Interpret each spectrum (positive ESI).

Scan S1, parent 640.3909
  87.0442 (21) C4H7O2+
  89.0598 (96) C4H9O2+
  91.0543 (12) C7H7+
  93.0701 (22) C7H9+
  95.0494 (3)
  99.0440 (3)
  103.0548 (3)
  109.0649 (3)
  119.0857 (3)
  121.0649 (100) C8H9O+
  127.0756 (2)
  131.0705 (7) C6H11O3+
  133.0860 (59) C6H13O3+
  135.0807 (3)
  137.0599 (2)
  139.0754 (2)
  145.0648 (2)
  145.1008 (2)
  147.0803 (9) C10H11O+
  149.0963 (6) C10H13O+
  161.0959 (2)
  163.0756 (3)
  165.0548 (39) C9H9O3+
  165.0912 (43) C10H13O2+
  175.0745 (2)
  175.0976 (4) C8H15O4+
  177.1123 (13) C8H17O4+
  185.0963 (2)
  189.0907 (2)
  191.1072 (2)
  201.0899 (2)
  207.0645 (2)
  209.0803 (3)
  209.1170 (16) C12H17O3+
  447.3475 (7) C28H47O4+
  623.3625 (3)
ID: Likely OCCOCCOCCOCCOCCOCCOCCOCCOCCOCCOCCOCCOc1ccccc1 (C30H54O13, [M+NH4]+). Confidence 0.74. tR 7.2 min.
Structure candidates for C30H54O13 [M+NH4]+, most likely first: OCCOCCOCCOCCOCCOCCOCCOCCOCCOCCOCCOCCOc1ccccc1, p=74%; not listed, p=26%

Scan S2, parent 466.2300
  83.0492 (6) C5H7O+
  85.0285 (2)
  87.0441 (8) C4H7O2+
  95.0855 (2)
  101.0598 (13) C5H9O2+
  105.0548 (2)
  105.0697 (1)
  111.0441 (39) C6H7O2+
  123.0804 (2)
  125.0964 (1)
  129.0546 (19) C6H9O3+
  141.0910 (2)
  147.0652 (5) C6H11O4+
  155.0703 (15) C8H11O3+
  169.0860 (16) C9H13O3+
  173.0810 (5) C8H13O4+
  187.0966 (41) C9H15O4+
  191.0913 (3)
  227.1279 (10) C12H19O4+
  241.1054 (1)
  245.1384 (100) C12H21O5+
  259.1172 (5) C12H19O6+
  277.1281 (3)
  345.1557 (1)
  373.1861 (16) C18H29O8+ loss of C2H7NO3
  431.2278 (42)
  447.3472 (2)
ID: Tentative composition C20H36NO11+. Confidence 0.68. tR 7.2 min.
Structure candidates for C20H32O11 [M+NH4]+, most likely first: CC(O)CC(=O)OC(C)CC(=O)OC(C)CC(=O)OC(C)CC(=O)OC(C)CC(=O)O, p=36%; not listed, p=64%

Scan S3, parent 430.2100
  81.0702 (23) C6H9+
  93.0700 (21) C7H9+
  95.0855 (37) C7H11+
  99.0441 (100) C5H7O2+
  107.0854 (24) C8H11+
  109.1012 (24) C8H13+
  121.1013 (37) C9H13+
  135.1167 (20) C10H15+
  153.0911 (20) C9H13O2+
  173.0956 (21) C12H13O+
  177.1638 (19) C13H21+
  215.1073 (24) C14H15O2+
  229.1228 (19) C15H17O2+
  233.1174 (26) C14H17O3+
  243.1020 (24) C15H15O3+
  247.1313 (17) C13H17N3O2+•
  257.1167 (23) C16H17O3+
  261.1122 (25) C15H17O4+
  271.0968 (21) C16H15O4+
  275.1275 (25) C16H19O4+
  285.1122 (21) C17H17O4+
  289.1071 (18) C16H17O5+
  289.1399 (19)
  293.1386 (19)
  303.1222 (43) C17H19O5+
  317.1383 (30) C18H21O5+
  321.1332 (31) C15H19N3O5+•
  331.1176 (21) C16H17N3O5+•
  335.1489 (46) C16H21N3O5+•
  345.1329 (21) C17H19N3O5+•
  349.1281 (23)
  353.1603 (25) C19H21N4O3+ loss of C2H7NO2
  363.1440 (47) C20H19N4O3+ loss of CH9NO2
  367.1768 (19) C20H23N4O3+ loss of CH5NO2
  381.1552 (58) C20H21N4O4+ loss of CH7NO
  395.1682 (34)
ID: Tentative composition C21H28N5O5+. Confidence 0.56. tR 7.3 min.

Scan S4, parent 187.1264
  79.0544 (1)
  81.0701 (3)
  83.0492 (1)
  83.0857 (20) C6H11+
  85.0649 (1)
  88.0216 (100) C3H6NS+ loss of C6H13N
  91.0542 (2)
  93.0700 (2)
  95.0492 (1)
  95.0855 (9) C7H11+ loss of C2H8N2S
  97.0647 (2)
  101.0598 (6)
  103.0544 (3)
  105.0482 (4) C3H9N2S+ loss of C6H10
  109.0649 (2)
  109.1012 (86) C8H13+ loss of CH6N2S
  111.0441 (3)
  111.0806 (1)
  113.0961 (2)
  119.0857 (3)
  127.0758 (2)
  127.1117 (6)
  129.0547 (2)
  131.0491 (6)
  131.0856 (3)
  137.0961 (9)
  141.0912 (1)
  141.1274 (2)
  142.0685 (4) C7H12NS+ loss of C2H7N
  145.1011 (4)
  155.1065 (4)
  159.0441 (15)
  159.0807 (3)
  159.1167 (3)
  173.1174 (3)
  187.1264 (52) C9H19N2S+ precursor
ID: C9H19N2S+; most likely C9H18N2S as [M+H]+. No structure assigned. Confidence 0.77. tR 7.3 min.
Structure candidates for C9H18N2S [M+H]+, most likely first: 3-cyclohexyl-1,1-dimethylthiourea, CN(C)C(=S)NC1CCCCC1, p=38%; not listed, p=62%

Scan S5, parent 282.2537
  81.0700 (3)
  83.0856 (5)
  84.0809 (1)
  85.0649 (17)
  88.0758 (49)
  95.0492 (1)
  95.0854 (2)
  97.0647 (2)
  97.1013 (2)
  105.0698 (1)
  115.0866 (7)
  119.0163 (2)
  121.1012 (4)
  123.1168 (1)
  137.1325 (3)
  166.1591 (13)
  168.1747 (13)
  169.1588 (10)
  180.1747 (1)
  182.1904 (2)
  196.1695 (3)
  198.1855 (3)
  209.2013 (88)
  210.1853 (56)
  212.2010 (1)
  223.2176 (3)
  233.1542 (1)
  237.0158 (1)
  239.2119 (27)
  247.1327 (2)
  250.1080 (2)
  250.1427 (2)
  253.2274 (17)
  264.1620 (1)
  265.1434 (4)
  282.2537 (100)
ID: Low-mass fragments fit 169.1588 C11H21O+, 168.1747 C11H22N+, 166.1591 C11H20N+, 121.1012 C9H13+, 115.0866 C5H11N2O+, 88.0758 C4H10NO+, 85.0649 C5H9O+, 83.0856 C6H11+. Formula candidates: C16H32N3O+ (95% of fragment height). tR 7.3 min.

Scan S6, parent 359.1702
  81.0701 (3)
  83.0493 (28) C5H7O+
  91.0543 (3)
  93.0699 (3)
  95.0854 (3)
  97.0648 (18) C6H9O+
  99.0441 (4) C5H7O2+
  105.0700 (3)
  107.0855 (3)
  109.0648 (3)
  111.0440 (100) C6H7O2+
  115.0753 (42) C6H11O2+
  119.0857 (4) C9H11+
  121.0648 (3)
  121.1011 (3)
  123.0808 (3)
  129.0546 (60) C6H9O3+
  133.1012 (5) C10H13+
  135.0803 (3)
  143.0703 (27) C7H11O3+
  145.1015 (3)
  149.0957 (3)
  157.1012 (3)
  161.0810 (25) C7H13O4+
  171.1160 (3)
  175.0754 (3)
  183.1174 (3)
  189.0911 (4) C12H13O2+
  207.1003 (3)
  217.0861 (3)
  217.1068 (3)
  231.1006 (3)
  249.1098 (4)
  309.1307 (3)
  313.1795 (3)
  359.1721 (31) C17H27O8+ precursor
ID: C17H27O8+; most likely C17H26O8 as [M+H]+. No structure assigned. Confidence 0.74. tR 7.3 min.

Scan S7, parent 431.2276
  81.0700 (2)
  83.0493 (23) C5H7O+
  85.0286 (6) C4H5O2+
  85.0649 (1)
  95.0855 (7) C7H11+
  97.1011 (1)
  99.0443 (1)
  101.0598 (31) C5H9O2+
  105.0699 (2)
  107.0856 (1)
  111.0441 (99) C6H7O2+
  121.1012 (1)
  123.0805 (5) C8H11O+
  125.0962 (1)
  129.0546 (51) C6H9O3+
  141.0909 (5) C8H13O2+
  147.0652 (11) C6H11O4+
  151.0755 (2)
  169.0860 (38) C9H13O3+
  187.0966 (100) C9H15O4+
  227.1279 (34) C12H19O4+
  245.0932 (1)
  245.1383 (34) C12H21O5+
  305.1112 (1)
  373.1860 (28) C18H29O8+ loss of C3H6O
  431.2265 (22) C21H35O9+ precursor
ID: C21H35O9+; most likely C21H34O9 as [M+H]+. No structure assigned. Confidence 0.84. tR 7.3 min.

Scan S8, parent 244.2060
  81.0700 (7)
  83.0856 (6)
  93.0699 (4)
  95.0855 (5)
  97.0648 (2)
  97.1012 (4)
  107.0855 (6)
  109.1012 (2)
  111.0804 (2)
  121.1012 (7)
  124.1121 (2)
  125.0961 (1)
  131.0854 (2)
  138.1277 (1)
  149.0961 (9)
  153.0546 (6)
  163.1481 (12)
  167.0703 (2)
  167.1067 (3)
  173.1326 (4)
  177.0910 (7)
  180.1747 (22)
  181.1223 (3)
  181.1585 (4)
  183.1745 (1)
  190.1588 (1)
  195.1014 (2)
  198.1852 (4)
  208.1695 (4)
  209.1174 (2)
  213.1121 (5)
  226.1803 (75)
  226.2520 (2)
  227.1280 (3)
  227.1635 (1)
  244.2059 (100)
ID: Low-mass fragments fit 163.1481 C12H19+, 121.1012 C9H13+, 107.0855 C8H11+, 97.1012 C7H13+, 95.0855 C7H11+, 93.0699 C7H9+, 83.0856 C6H11+, 81.0700 C6H9+. tR 7.3 min.

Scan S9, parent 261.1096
  81.0701 (4) C6H9+
  83.0857 (3) C6H11+
  93.0698 (3) C7H9+
  101.0234 (3) C4H5O3+
  101.0598 (5) C5H9O2+
  105.0699 (3) C8H9+
  107.0855 (4) C8H11+
  109.0649 (3) C7H9O+
  111.1168 (6) C8H15+
  115.0390 (22) C5H7O3+
  119.0855 (4) C9H11+
  131.0846 (3) C10H11+
  133.1012 (5) C10H13+
  135.0802 (3) C9H11O+
  137.0600 (3) C8H9O2+
  143.0856 (6) C11H11+
  145.1012 (5) C11H13+
  157.1009 (4) C12H13+
  159.0808 (3) C11H11O+
  159.1169 (4) C12H15+
  171.1168 (3)
  173.0959 (6) C12H13O+ loss of CH5NaO3
  173.1323 (4)
  187.0753 (3) C12H11O2+ loss of CH7NaO2
  187.1116 (6) C13H15O+ loss of H3NaO3
  198.1490 (8)
  199.1483 (3)
  201.0906 (8) C13H13O2+ loss of H5NaO2
  201.1278 (7)
  215.1069 (4)
  215.1433 (4)
  229.0839 (4) C12H14NaO3+ loss of CH4O
  229.1216 (3)
  243.1013 (5)
  243.1379 (6)
  261.1100 (100) C13H18NaO4+ precursor
ID: Tentative composition C13H18NaO4+. Confidence 0.56. tR 7.4 min.

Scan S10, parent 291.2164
  81.0701 (39) C6H9+
  93.0701 (18) C7H9+
  97.0648 (22) C6H9O+
  99.0805 (67) C6H11O+
  105.0700 (19) C8H9+
  107.0854 (21) C8H11+
  115.0754 (68) C6H11O2+
  119.0856 (21) C9H11+
  121.0649 (18) C8H9O+
  131.0856 (17) C10H11+
  143.0859 (24) C11H11+
  145.1011 (23) C11H13+
  157.1014 (26) C12H13+
  157.1225 (100) C9H17O2+
  159.1171 (21) C12H15+
  161.0963 (17)
  171.0807 (21)
  171.1171 (27)
  185.0965 (22)
  185.1325 (25)
  189.0911 (20)
  199.1115 (23)
  203.1071 (24)
  210.0846 (21)
  213.0922 (20)
  213.1277 (25)
  217.0858 (19)
  229.1409 (19)
  231.1008 (36)
  231.1369 (30)
  245.1177 (20)
  245.1535 (31)
  259.0952 (21)
  273.1126 (20)
  273.1486 (33)
  277.1079 (24)
ID: Tentative composition C15H31O5+. Confidence 0.85. tR 7.4 min.

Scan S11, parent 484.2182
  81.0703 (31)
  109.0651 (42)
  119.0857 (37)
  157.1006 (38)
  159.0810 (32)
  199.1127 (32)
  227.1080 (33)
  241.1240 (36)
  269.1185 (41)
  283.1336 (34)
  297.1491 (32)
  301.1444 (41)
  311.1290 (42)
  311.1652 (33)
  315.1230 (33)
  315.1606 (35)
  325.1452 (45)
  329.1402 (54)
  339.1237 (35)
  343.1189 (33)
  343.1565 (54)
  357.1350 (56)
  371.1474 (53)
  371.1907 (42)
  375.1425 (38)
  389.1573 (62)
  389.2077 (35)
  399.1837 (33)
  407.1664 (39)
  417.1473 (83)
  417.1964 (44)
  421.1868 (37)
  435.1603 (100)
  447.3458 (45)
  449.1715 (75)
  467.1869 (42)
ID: Composition C23H34NO10+; not identified further. tR 7.5 min.

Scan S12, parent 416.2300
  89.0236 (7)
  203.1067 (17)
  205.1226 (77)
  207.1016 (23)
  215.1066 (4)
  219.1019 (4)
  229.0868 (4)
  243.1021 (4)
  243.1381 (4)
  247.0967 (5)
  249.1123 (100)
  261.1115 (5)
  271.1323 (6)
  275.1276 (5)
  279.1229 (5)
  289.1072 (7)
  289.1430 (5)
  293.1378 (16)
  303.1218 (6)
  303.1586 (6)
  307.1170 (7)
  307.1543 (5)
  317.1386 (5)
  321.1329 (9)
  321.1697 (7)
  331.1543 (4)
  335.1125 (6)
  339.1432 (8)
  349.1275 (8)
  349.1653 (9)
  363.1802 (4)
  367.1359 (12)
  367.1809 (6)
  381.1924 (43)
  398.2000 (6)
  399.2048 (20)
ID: Probably not a sample metabolite as such: calcium adduct ion, CaC14H38N3O8+. Confidence 0.63. tR 7.5 min.

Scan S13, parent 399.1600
  75.1001 (1)
  89.0234 (4) C3H5O3+
  89.0598 (2)
  95.0491 (1)
  100.0758 (1)
  109.0263 (1)
  127.0367 (2)
  133.0858 (1)
  143.1067 (2)
  144.1103 (1)
  147.0440 (1)
  187.0754 (2)
  189.0911 (1)
  195.0630 (9) C8H12NaO4+
  199.1804 (2)
  200.1840 (3)
  201.1868 (1)
  203.1067 (11) C13H15O2+
  205.1225 (40) C13H17O2+
  207.1017 (12) C12H15O3+
  209.0786 (31) C9H14NaO4+
  213.0735 (28) C8H14NaO5+
  221.1163 (1)
  231.1015 (1)
  249.1122 (54) C14H17O4+
  251.1272 (1)
  275.1277 (1)
  293.1382 (3) C16H21O5+
  295.1150 (41) C13H20NaO6+
  299.1097 (15) C12H20NaO7+
  303.1587 (1)
  337.1639 (1)
  357.1910 (1)
  381.1911 (6)
  399.1625 (100) C17H28NaO9+ precursor
ID: C17H28NaO9+; most likely C17H28O9 as [M+Na]+. No structure assigned. Confidence 0.72. tR 7.5 min.

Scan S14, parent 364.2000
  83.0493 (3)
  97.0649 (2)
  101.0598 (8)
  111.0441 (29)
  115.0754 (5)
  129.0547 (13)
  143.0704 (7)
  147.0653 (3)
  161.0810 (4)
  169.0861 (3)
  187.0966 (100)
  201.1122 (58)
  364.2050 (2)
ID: Low-mass fragments fit 143.0704 C7H11O3+, 129.0547 C6H9O3+, 115.0754 C6H11O2+, 111.0441 C6H7O2+, 101.0598 C5H9O2+. tR 7.5 min.

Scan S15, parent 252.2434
  83.0856 (2) C6H11+
  125.1074 (19) C7H13N2+
  153.1384 (1) C9H17N2+ loss of C6H13N
  170.1652 (2) C9H20N3+ loss of C6H10
  207.1857 (4) C13H23N2+ loss of C2H7N
  252.2434 (100) C15H30N3+ precursor
ID: Tentatively 2,3-dicyclohexyl-1,1-dimethylguanidine, CN(C)C(=NC1CCCCC1)NC1CCCCC1 (C15H29N3, [M+H]+). Class: Organonitrogen compounds. Confidence 0.51. tR 7.5 min.
Structure candidates for C15H29N3 [M+H]+, most likely first: 2,3-dicyclohexyl-1,1-dimethylguanidine, CN(C)C(=NC1CCCCC1)NC1CCCCC1, p=51%; not listed, p=49%

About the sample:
Source given for the study: environmental samples
Instrument: Q Exactive
Preparation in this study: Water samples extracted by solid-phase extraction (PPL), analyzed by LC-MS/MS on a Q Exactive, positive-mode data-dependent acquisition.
Extract: solid-phase extraction (PPL)
Setting: coral reef, Moorea
Material: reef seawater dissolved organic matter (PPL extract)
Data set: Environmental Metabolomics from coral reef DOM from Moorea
